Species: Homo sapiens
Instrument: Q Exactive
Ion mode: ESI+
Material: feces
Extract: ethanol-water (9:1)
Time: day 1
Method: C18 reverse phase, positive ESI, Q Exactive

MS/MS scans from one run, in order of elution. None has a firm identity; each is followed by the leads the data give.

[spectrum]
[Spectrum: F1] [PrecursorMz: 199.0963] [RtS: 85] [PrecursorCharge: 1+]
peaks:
55.935,14
69.070,10 [C5H9+]
71.049,13 [C4H7O+]
74.097,24
83.049,9 [C5H7O+]
88.969,15
93.070,32 [C7H9+]
95.049,99 [C6H7O+]
97.065,22 [C6H9O+]
99.044,37 [C5H7O2+]
106.992,12
107.086,16 [C8H11+ (loss of C2H4O4)]
109.065,18 [C7H9O+ (loss of C3H6O3)]
109.101,10 [C8H13+ (loss of C2H2O4)]
111.081,21 [C7H11O+ (loss of C3H4O3)]
121.065,24 [C8H9O+ (loss of C2H6O3)]
123.044,11 [C7H7O2+ (loss of C3H8O2)]
125.003,20
128.951,76
135.081,48 [C9H11O+ (loss of CH2O2 + H2O)]
135.945,27
139.075,30 [C8H11O2+ (loss of C2H4O2)]
140.047,29 [C7H8O3+•]
146.961,47
153.091,44 [C9H13O2+ (loss of CH2O2)]
153.956,13
154.085,10
155.070,18 [C8H11O3+ (loss of C2H4O)]
158.003,14
158.961,36
163.076,42 [C10H11O2+ (loss of 2 H2O)]
174.985,9
176.971,9
181.086,100 [C10H13O3+ (loss of H2O)]
182.090,14
199.095,39 [C10H15O4+ precursor]
Interpretation: Likely formula C10H14O4 ([M+H]+, ion C10H15O4+). Estimated probability 0.89.

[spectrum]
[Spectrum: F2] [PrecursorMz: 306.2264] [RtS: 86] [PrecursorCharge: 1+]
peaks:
79.055,4 [C6H7+]
81.070,4
85.029,3
87.044,32 [C4H7O2+]
89.060,4 [C4H9O2+]
90.977,4
95.049,67 [C6H7O+]
97.029,6 [C5H5O2+]
97.065,4
99.044,21 [C5H7O2+]
99.081,3
107.086,4 [C8H11+]
109.065,4
109.101,4
111.081,4
119.086,5 [C9H11+]
121.102,5 [C9H13+]
123.044,4
123.080,3
125.096,4 [C8H13O+]
127.039,6 [C6H7O3+]
149.096,26 [C10H13O+]
153.091,100 [C9H13O2+]
154.095,5
155.034,12
167.106,12 [C10H15O2+]
169.087,4
171.102,6
207.138,26 [C13H19O2+ (loss of C2H13NO3)]
208.141,4
213.043,5
225.149,33 [C13H21O3+ (loss of C2H11NO2)]
232.965,3
243.160,18 [C13H23O4+ (loss of C2H9NO)]
261.169,6 [C13H25O5+ (loss of C2H7N)]
273.095,14
Interpretation: Best ion formula, uncertain: C15H32NO5+. Estimated probability 0.69.

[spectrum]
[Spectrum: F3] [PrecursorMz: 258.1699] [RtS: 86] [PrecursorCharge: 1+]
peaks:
61.040,11
71.049,10 [C4H7O+]
81.070,30 [C6H9+]
83.049,21 [C5H7O+]
89.060,21 [C4H9O2+]
93.070,12 [C7H9+]
95.049,54 [C6H7O+]
95.085,13 [C7H11+]
97.065,11 [C6H9O+]
99.044,42 [C5H7O2+]
101.059,13 [C5H9O2+]
107.086,11 [C8H11+]
109.065,32 [C7H9O+]
111.044,12 [C6H7O2+]
123.080,34 [C8H11O+]
125.060,12 [C7H9O2+]
135.081,21 [C9H11O+]
140.068,100
141.091,26 [C8H13O2+]
151.076,23
153.066,12
153.091,22 [C9H13O2+]
159.080,10 [C11H11O+ (loss of C2H13NO3)]
165.091,11 [C10H13O2+ (loss of C3H11NO2)]
169.086,13 [C9H13O3+ (loss of C4H11NO)]
177.091,13 [C11H13O2+ (loss of C2H11NO2)]
181.085,10 [C10H13O3+ (loss of C3H11NO)]
195.102,13 [C11H15O3+ (loss of C2H9NO)]
205.122,10 [C13H17O2+ (loss of 2 H2O + NH3)]
213.043,24
223.097,24
223.133,24 [C13H19O3+ (loss of H2O + NH3)]
231.032,10
231.054,12
239.125,19
241.107,10
Interpretation: Best ion formula, uncertain: C13H24NO4+. This scan alone may not settle the call. Estimated probability 0.88.

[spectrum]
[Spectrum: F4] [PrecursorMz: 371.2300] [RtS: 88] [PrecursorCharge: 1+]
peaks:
73.029,13 [C3H5O2+]
87.044,7 [C4H7O2+]
89.060,100 [C4H9O2+]
90.063,5
91.057,6
133.086,52 [C6H13O3+]
177.112,13 [C8H17O4+]
327.202,9 [C14H31O8+ (loss of C2H4O)]
Interpretation: [M+H]+ of C16H34O9; best candidate, uncertain: Octaethylene glycol, OCCOCCOCCOCCOCCOCCOCCOCCO. Estimated probability 0.66.
Structure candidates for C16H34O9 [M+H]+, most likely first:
Octaethylene glycol, OCCOCCOCCOCCOCCOCCOCCOCCO, p=0.66
other, p=0.34

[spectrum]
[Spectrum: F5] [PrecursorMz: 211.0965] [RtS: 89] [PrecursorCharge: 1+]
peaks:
87.044,7 [C4H7O2+]
89.060,4
95.049,3
95.086,4 [C7H11+]
96.045,5
105.034,57 [C7H5O+]
106.037,4
109.065,4
123.081,5 [C8H11O+ (loss of C3H4O3)]
125.060,4
149.060,100 [C9H9O2+ (loss of C2H6O2)]
150.063,11
151.076,7 [C9H11O2+ (loss of C2H4O2)]
165.091,3
167.071,3
175.097,4
193.086,7 [C11H13O3+ (loss of H2O)]
195.122,3
200.037,4
211.095,8 [C11H15O4+ precursor]
Interpretation: [M+H]+ of C11H14O4; a weak lead is 2-(2-Hydroxyethoxy)ethyl benzoate, O=C(OCCOCCO)c1ccccc1 or something close to it. Estimated probability 0.52.
Structure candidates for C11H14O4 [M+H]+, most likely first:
2-(2-Hydroxyethoxy)ethyl benzoate, O=C(OCCOCCO)c1ccccc1, p=0.42
other, p=0.58

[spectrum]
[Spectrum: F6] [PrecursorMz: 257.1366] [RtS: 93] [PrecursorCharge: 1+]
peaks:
56.965,8
83.049,5 [C5H7O+]
84.960,21
89.060,32 [C4H9O2+]
95.049,8 [C6H7O+]
95.085,7 [C7H11+]
97.065,5 [C6H9O+]
99.044,21 [C5H7O2+]
102.970,5
109.065,8 [C7H9O+]
111.044,8 [C6H7O2+]
111.080,7 [C7H11O+]
121.065,10 [C8H9O+]
123.080,9 [C8H11O+]
125.060,5 [C7H9O2+]
133.086,15 [C6H13O3+]
135.081,11 [C9H11O+]
139.075,6 [C8H11O2+]
147.033,7
151.076,6 [C9H11O2+]
177.091,4
179.107,7 [C11H15O2+ (loss of H7NaO3)]
181.086,5
183.099,91 [C8H16NaO3+ (loss of C3H6O2)]
184.103,10
189.043,23
193.122,8
207.054,15
217.039,19
221.118,8
223.097,12
235.050,14
239.126,13 [C11H20NaO4+ (loss of H2O)]
239.149,17
241.107,6
257.136,100 [C11H22NaO5+ precursor]
Interpretation: Best ion formula, uncertain: C11H22NaO5+. This scan alone may not settle the call. Estimated probability 0.72.

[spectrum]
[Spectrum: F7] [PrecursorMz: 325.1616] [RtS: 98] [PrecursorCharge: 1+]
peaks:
87.044,6 [C4H7O2+]
89.060,1 [C4H9O2+]
99.044,1 [C5H7O2+]
133.086,1 [C6H13O3+]
175.097,1 [C8H15O4+]
239.059,1
307.114,2
307.151,10 [C15H24NaO5+ (loss of H2O)]
308.154,1
325.162,100 [C15H26NaO6+ precursor]
Interpretation: Likely formula C15H26O6 ([M+Na]+, ion C15H26NaO6+). Estimated probability 0.84.

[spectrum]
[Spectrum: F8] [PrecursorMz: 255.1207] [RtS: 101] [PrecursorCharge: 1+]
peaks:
59.050,6 [C3H7O+]
69.070,6 [C5H9+]
85.065,5 [C5H9O+]
87.044,100 [C4H7O2+]
88.048,5
89.060,40 [C4H9O2+]
95.049,7 [C6H7O+]
95.086,6 [C7H11+]
97.065,5 [C6H9O+]
99.044,10 [C5H7O2+]
107.086,7 [C8H11+]
109.065,9 [C7H9O+]
113.964,7
123.080,5 [C8H11O+]
125.060,7 [C7H9O2+]
131.071,5 [C6H11O3+]
133.086,22 [C6H13O3+]
135.080,5 [C9H11O+]
139.075,5 [C8H11O2+]
149.096,5 [C10H13O+]
159.081,5 [C11H11O+ (loss of H9NaO4)]
163.076,6 [C10H11O2+ (loss of CH9NaO3)]
167.071,9 [C9H11O3+ (loss of C2H9NaO2)]
177.091,8 [C11H13O2+ (loss of H7NaO3)]
187.005,10
191.107,5
211.055,5
219.104,9
219.150,35
220.153,5
233.011,23
237.113,11
237.161,39
238.163,7
239.149,24
255.121,96 [C11H20NaO5+ precursor]
Interpretation: Likely formula C11H20O5 ([M+Na]+, ion C11H20NaO5+). This scan alone may not settle the call. Estimated probability 0.74.

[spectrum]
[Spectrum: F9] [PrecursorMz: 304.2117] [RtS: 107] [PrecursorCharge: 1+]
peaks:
74.097,16 [C4H12N+]
83.049,11 [C5H7O+]
89.023,30 [C3H5O3+]
95.049,17 [C6H7O+]
99.044,32 [C5H7O2+]
101.060,11 [C5H9O2+]
107.086,13 [C8H11+]
109.065,16 [C7H9O+]
113.060,13 [C6H9O2+]
123.080,20 [C8H11O+]
125.060,33 [C7H9O2+]
127.075,17 [C7H11O2+]
137.060,59 [C8H9O2+]
139.039,100 [C7H7O3+]
141.091,15 [C8H13O2+]
147.044,22 [C9H7O2+]
149.096,11 [C10H13O+]
151.039,24 [C8H7O3+]
151.075,12 [C9H11O2+]
153.091,11 [C9H13O2+]
163.112,12 [C11H15O+]
165.091,19 [C10H13O2+]
183.102,15
191.107,17 [C12H15O2+]
197.045,12
205.123,19 [C13H17O2+ (loss of C2H13NO3)]
209.117,19 [C12H17O3+ (loss of C3H13NO2)]
223.133,33 [C13H19O3+ (loss of C2H11NO2)]
233.117,19
241.144,30 [C13H21O4+ (loss of C2H9NO)]
251.128,46
269.105,7
269.138,32
273.124,14
275.117,11
287.148,13
Interpretation: Best ion formula, uncertain: C15H30NO5+. Another ion of the same compound would help confirm this. Estimated probability 0.74.

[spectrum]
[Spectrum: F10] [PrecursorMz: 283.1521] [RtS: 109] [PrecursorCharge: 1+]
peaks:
71.049,1
89.060,16 [C4H9O2+]
95.049,1
99.044,5 [C5H7O2+]
99.081,1
101.060,1
109.065,1 [C7H9O+]
123.081,2 [C8H11O+]
127.075,1
133.086,8 [C6H13O3+]
165.091,2 [C10H13O2+]
177.112,1 [C8H17O4+]
183.102,2 [C10H15O3+]
187.112,1
189.091,1
205.122,2 [C13H17O2+ (loss of H7NaO3)]
207.102,1
239.149,1
247.134,2
265.141,29 [C13H22NaO4+ (loss of H2O)]
266.144,5
283.151,100 [C13H24NaO5+ precursor]
Interpretation: Best ion formula, uncertain: C13H24NaO5+. This scan alone may not settle the call. Estimated probability 0.77.

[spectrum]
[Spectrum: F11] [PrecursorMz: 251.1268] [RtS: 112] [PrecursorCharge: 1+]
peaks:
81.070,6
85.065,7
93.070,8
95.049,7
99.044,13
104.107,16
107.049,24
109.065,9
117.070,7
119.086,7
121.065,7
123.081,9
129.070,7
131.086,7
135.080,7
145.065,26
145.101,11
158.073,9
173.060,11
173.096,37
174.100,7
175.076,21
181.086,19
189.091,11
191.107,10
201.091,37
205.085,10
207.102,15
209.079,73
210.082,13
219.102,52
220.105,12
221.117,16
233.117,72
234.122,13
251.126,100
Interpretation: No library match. No formula scored well. Precursor loses H2O to 233.117, CH2O to 221.117, CH4O to 219.102, C2H4O2 to 191.107. By mass alone: 145.101 C11H13+, 135.080 C9H11O+, 131.086 C10H11+, 129.070 C10H9+, 123.081 C8H11O+, 119.086 C9H11+, 117.070 C9H9+, 107.049 C7H7O+, 104.107 C5H14NO+, 99.044 C5H7O2+, 95.049 C6H7O+, 93.070 C7H9+, 85.065 C5H9O+, 81.070 C6H9+. Often a marker: 104.107 (choline); isomers are possible.

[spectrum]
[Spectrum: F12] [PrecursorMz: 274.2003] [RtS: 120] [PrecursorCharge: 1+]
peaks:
95.049,47 [C6H7O+]
95.086,20 [C7H11+]
97.065,66 [C6H9O+]
99.044,60 [C5H7O2+]
101.060,29 [C5H9O2+]
103.054,32 [C8H7+]
107.049,20 [C7H7O+]
107.085,22 [C8H11+]
109.065,24 [C7H9O+]
109.101,24 [C8H13+]
111.081,46 [C7H11O+]
123.081,28 [C8H11O+]
125.060,32 [C7H9O2+]
125.096,20 [C8H13O+]
126.055,56
127.076,21 [C7H11O2+]
129.055,19 [C6H9O3+]
131.049,37 [C9H7O+]
133.101,28 [C10H13+]
137.096,19 [C9H13O+]
139.075,23 [C8H11O2+]
149.097,19 [C10H13O+]
153.091,41
175.112,21 [C12H15O+ (loss of C2H13NO3)]
179.107,22 [C11H15O2+ (loss of C3H13NO2)]
181.086,22
193.122,28 [C12H17O2+ (loss of C2H11NO2)]
195.102,43
203.107,19
209.117,45
211.133,51 [C12H19O3+ (loss of C2H9NO)]
215.127,26 [C11H19O4+ (loss of C3H9N)]
221.118,59
237.113,21
239.128,100
257.137,28
Interpretation: Best ion formula, uncertain: C14H28NO4+. Estimated probability 0.70.

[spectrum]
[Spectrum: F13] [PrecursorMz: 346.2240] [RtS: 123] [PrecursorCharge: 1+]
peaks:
71.050,31 [C4H7O+]
81.070,29 [C6H9+]
85.065,31 [C5H9O+]
89.060,31 [C4H9O2+]
95.049,54 [C6H7O+]
95.086,37 [C7H11+]
97.065,31 [C6H9O+]
99.044,69 [C5H7O2+]
107.085,36 [C8H11+]
109.065,58 [C7H9O+]
121.101,36 [C9H13+]
123.080,45 [C8H11O+]
125.060,59 [C7H9O2+]
125.096,55 [C8H13O+]
127.076,33 [C7H11O2+]
135.081,30 [C9H11O+]
137.060,47 [C8H9O2+]
139.075,38 [C8H11O2+]
149.096,30 [C10H13O+]
151.076,33 [C9H11O2+]
153.091,45 [C9H13O2+]
165.091,36 [C10H13O2+]
167.107,41 [C10H15O2+]
183.102,59 [C10H15O3+]
205.122,30
207.102,32
209.117,37
211.076,95
225.091,34
225.113,36
247.134,36 [C15H19O3+ (loss of C2H13NO3)]
265.143,72 [C15H21O4+ (loss of C2H11NO2)]
275.164,32 [C17H23O3+ (loss of H9NO3)]
283.154,100 [C15H23O5+ (loss of C2H9NO)]
293.174,67 [C17H25O4+ (loss of 2 H2O + NH3)]
311.185,32 [C17H27O5+ (loss of H2O + NH3)]
Interpretation: Best ion formula, uncertain: C17H32NO6+. This scan alone may not settle the call. Estimated probability 0.71.

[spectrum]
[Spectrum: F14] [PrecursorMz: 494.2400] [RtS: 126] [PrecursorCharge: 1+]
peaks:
85.029,4
99.081,3
133.065,5 [C9H9O+]
199.076,3
211.076,14 [C14H11O2+]
221.096,3
223.076,12 [C15H11O2+]
223.111,9 [C16H15O+]
237.091,35 [C16H13O2+]
238.096,8
251.106,7 [C17H15O2+]
251.144,7 [C18H19O+]
261.128,24 [C19H17O+]
262.131,6
279.138,100
280.141,22
297.148,64 [C19H21O3+]
298.152,14
Interpretation: The ion is C25H36NO9+. Estimated probability 1.00.

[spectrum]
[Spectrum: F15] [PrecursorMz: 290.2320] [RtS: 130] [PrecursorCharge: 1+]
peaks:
71.049,7 [C4H7O+]
85.065,6 [C5H9O+]
93.070,3
95.086,3
99.044,8 [C5H7O2+]
99.081,5 [C6H11O+]
107.086,4 [C8H11+]
109.101,44 [C8H13+]
110.105,4
121.101,4 [C9H13+]
123.080,11 [C8H11O+]
125.096,3
127.075,6 [C7H11O2+]
127.112,58 [C8H15O+]
128.115,5
133.101,7 [C10H13+]
135.080,4 [C9H11O+]
149.133,5 [C11H17+]
151.112,18 [C10H15O+]
158.007,8
167.143,5
169.123,7
173.132,6 [C13H17+]
191.143,14 [C13H19O+ (loss of C2H13NO3)]
195.102,7
209.154,48 [C13H21O2+ (loss of C2H11NO2)]
210.157,8
227.164,100 [C13H23O3+ (loss of C2H9NO)]
228.168,17
290.232,12 [C15H32NO4+ precursor]
Interpretation: Likely formula C15H28O4 ([M+NH4]+, ion C15H32NO4+). Estimated probability 0.85.

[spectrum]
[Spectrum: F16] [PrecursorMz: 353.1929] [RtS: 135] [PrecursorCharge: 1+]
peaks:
59.050,3 [C3H7O+]
69.034,1 [C4H5O+]
81.070,1 [C6H9+]
85.065,2 [C5H9O+]
87.044,1 [C4H7O2+]
89.060,3 [C4H9O2+]
93.070,1 [C7H9+]
95.049,1 [C6H7O+]
95.086,2 [C7H11+]
97.065,1 [C6H9O+]
99.044,3 [C5H7O2+]
99.080,3 [C6H11O+]
101.060,1 [C5H9O2+]
105.070,1 [C8H9+]
107.086,2 [C8H11+]
109.065,2 [C7H9O+]
111.081,1 [C7H11O+]
115.039,1 [C5H7O3+]
121.101,1 [C9H13+]
123.080,2 [C8H11O+]
125.060,1 [C7H9O2+]
125.096,2 [C8H13O+]
127.075,1 [C7H11O2+]
133.101,1 [C10H13+]
135.081,1 [C9H11O+]
137.096,1 [C9H13O+]
147.081,1 [C10H11O+]
151.113,1
165.091,1 [C10H13O2+]
167.070,1 [C9H11O3+]
175.111,1 [C12H15O+]
223.131,1 [C11H20NaO3+]
237.075,1 [C10H14NaO5+]
335.146,1
335.183,2 [C17H28NaO5+ (loss of H2O)]
353.194,100 [C17H30NaO6+ precursor]
Interpretation: Likely formula C17H30O6 ([M+Na]+, ion C17H30NaO6+). This scan alone may not settle the call. Estimated probability 0.83.
